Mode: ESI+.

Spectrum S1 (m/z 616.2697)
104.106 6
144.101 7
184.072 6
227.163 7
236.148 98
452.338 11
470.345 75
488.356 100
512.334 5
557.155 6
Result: Small ions: 144.101 C7H14NO2+, 104.106 C5H14NO+. No formula scored well. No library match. RT = 505 s

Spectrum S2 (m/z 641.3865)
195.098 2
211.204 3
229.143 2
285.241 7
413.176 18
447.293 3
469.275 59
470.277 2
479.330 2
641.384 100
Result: No formula scored well. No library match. RT = 607 s

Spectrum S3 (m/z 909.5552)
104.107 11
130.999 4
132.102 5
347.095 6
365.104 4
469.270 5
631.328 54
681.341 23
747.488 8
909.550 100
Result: Small ions: 132.102 C6H14NO2+, 104.107 C5H14NO+. No formula scored well. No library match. RT = 680 s

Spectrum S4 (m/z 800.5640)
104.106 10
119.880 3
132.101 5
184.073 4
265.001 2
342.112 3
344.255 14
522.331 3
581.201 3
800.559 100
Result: Small ions: 132.101 C6H14NO2+, 104.106 C5H14NO+. No formula scored well. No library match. RT = 730 s

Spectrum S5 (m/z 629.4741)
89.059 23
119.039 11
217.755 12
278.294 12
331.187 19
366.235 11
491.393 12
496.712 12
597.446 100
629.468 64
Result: Tentative composition C37H66NaO6+. Likely class: Fatty Acyls. A better scan would help confirm this. RT = 809 s.
Peak assignments: 331.187 C20H27O4+; 597.446 C36H62NaO5+ (loss of CH4O); 629.468 C37H66NaO6+ precursor

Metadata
Source given for the study: environmental samples
MS platform: LTQ Orbitrap Elite
Sample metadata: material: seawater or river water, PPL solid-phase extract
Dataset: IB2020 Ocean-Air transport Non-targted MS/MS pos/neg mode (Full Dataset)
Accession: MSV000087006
